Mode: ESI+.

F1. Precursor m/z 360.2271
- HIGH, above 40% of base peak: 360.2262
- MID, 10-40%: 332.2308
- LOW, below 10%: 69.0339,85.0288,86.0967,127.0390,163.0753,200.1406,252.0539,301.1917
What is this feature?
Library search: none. No confident formula. Small ions: 127.0390 C6H7O3+, 86.0967 C5H12N+, 85.0288 C4H5O2+, 69.0339 C4H5O+. Possible markers: 86.0967 (leucine or isoleucine immonium). Eluted at 5.7 min.

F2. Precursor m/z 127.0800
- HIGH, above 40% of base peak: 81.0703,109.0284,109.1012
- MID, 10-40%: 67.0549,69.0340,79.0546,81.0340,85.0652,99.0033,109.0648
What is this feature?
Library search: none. No confident formula. Eluted at 6.1 min.

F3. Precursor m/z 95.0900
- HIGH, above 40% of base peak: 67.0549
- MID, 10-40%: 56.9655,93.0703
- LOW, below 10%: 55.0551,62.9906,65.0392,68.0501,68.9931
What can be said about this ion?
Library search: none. No confident formula. Eluted at 6.2 min.

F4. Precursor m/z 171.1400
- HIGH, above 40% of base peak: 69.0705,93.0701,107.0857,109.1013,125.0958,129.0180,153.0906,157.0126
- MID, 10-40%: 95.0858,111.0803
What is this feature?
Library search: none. No confident formula. Small ions: 109.1013 C8H13+, 95.0858 C7H11+, 69.0705 C5H9+. Eluted at 6.2 min.

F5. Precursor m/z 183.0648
- HIGH, above 40% of base peak: 84.9601,93.0702 [C7H9+ (loss of C2H2O4)],107.0857,121.1010,143.0632,153.0178 [C7H5O4+ (loss of C2H6)],167.1074
- MID, 10-40%: 117.9797,139.1114,149.0959
Which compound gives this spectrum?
C9H11O4+; most likely C9H10O4 as [M+H]+. No structure assigned. Eluted at 5.4 min.

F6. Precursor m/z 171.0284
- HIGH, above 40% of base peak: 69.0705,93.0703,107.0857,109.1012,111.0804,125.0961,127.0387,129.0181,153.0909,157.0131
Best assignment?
C7H7O5+; most likely C7H6O5 as [M+H]+. No structure assigned. Some main peaks are unassigned, so the spectrum may be mixed. Eluted at 6.1 min.

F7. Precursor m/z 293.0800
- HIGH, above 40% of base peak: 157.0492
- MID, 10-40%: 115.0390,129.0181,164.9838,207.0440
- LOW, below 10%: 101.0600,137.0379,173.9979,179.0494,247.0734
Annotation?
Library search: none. Ranked ion formulas (unconfirmed): C18H13O4+, score 0.86; C10H17N2O6S+, score 0.10. Assuming C18H13O4+: main product ions: 179.0494 C13H7O+, 129.0181 C5H5O4+. Eluted at 5.5 min.

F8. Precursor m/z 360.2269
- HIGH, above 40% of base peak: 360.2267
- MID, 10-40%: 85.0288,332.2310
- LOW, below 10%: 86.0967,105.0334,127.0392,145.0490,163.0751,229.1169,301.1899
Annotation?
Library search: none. Ranked ion formulas (unconfirmed): C16H36NNaO4P+, score 0.11. Small ions: 127.0392 C6H7O3+, 86.0967 C5H12N+, 85.0288 C4H5O2+. Possible markers: 86.0967 (leucine or isoleucine immonium). Eluted at 6.3 min.

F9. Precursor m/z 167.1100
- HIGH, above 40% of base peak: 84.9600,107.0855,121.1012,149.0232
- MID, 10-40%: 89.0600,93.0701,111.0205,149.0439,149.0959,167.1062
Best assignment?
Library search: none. No confident formula. Eluted at 5.5 min.

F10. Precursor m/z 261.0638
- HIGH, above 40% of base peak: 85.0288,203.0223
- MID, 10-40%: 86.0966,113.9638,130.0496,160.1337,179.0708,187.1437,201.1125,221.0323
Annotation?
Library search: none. No confident formula. Small ions: 130.0496 C5H8NO3+, 86.0966 C5H12N+, 85.0288 C4H5O2+. Possible markers: 86.0966 (leucine or isoleucine immonium). Eluted at 5.3 min.

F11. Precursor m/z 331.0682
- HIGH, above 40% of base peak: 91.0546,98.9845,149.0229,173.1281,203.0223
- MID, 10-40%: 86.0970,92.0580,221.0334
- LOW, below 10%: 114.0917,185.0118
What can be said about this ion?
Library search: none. Ranked ion formulas (unconfirmed): C12H16N2O7P+, score 0.64; C13H16ClN2O6+, score 0.12. Top candidate: [M+H]+ of C12H15N2O7P. Assuming C12H16N2O7P+: fragments: 221.0334 C6H10N2O5P+, 203.0223 C6H8N2O4P+, 185.0118 C6H6N2O3P+, 149.0229 C8H5O3+, 114.0917 C6H12NO+, 98.9845 H4O4P+, 91.0546 C7H7+, 86.0970 C5H12N+. Eluted at 5.4 min.

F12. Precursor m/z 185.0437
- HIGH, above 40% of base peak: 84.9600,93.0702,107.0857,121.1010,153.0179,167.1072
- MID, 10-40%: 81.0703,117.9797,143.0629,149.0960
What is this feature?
C8H9O5+; most likely C8H8O5 as [M+H]+. No structure assigned. Some main peaks are unassigned, so the spectrum may be mixed. Eluted at 5.6 min.

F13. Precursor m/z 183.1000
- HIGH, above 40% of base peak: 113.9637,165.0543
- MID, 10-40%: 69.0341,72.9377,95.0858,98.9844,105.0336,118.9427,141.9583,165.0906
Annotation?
C10H15O3+; most likely C10H14O3 as [M+H]+. No structure assigned. Some main peaks are unassigned, so the spectrum may be mixed. Eluted at 6.2 min.

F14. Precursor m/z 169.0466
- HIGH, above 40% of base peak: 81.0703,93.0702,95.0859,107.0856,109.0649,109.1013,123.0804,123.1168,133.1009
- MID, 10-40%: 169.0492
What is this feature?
Ion formula C6H10NaO4+; adduct and structure open. Another ion of the same compound would help confirm this. Some main peaks are unassigned, so the spectrum may be mixed. Eluted at 5.3 min.

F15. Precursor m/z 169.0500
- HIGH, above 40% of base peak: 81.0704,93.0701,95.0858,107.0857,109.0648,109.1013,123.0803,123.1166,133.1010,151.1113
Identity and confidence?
C8H9O4+; most likely C8H8O4 as [M+H]+. No structure assigned. Some main peaks are unassigned, so the spectrum may be mixed. Eluted at 5.5 min.

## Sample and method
The study covers: Bacteria, Fungi
Instrument: Q Exactive Plus
Study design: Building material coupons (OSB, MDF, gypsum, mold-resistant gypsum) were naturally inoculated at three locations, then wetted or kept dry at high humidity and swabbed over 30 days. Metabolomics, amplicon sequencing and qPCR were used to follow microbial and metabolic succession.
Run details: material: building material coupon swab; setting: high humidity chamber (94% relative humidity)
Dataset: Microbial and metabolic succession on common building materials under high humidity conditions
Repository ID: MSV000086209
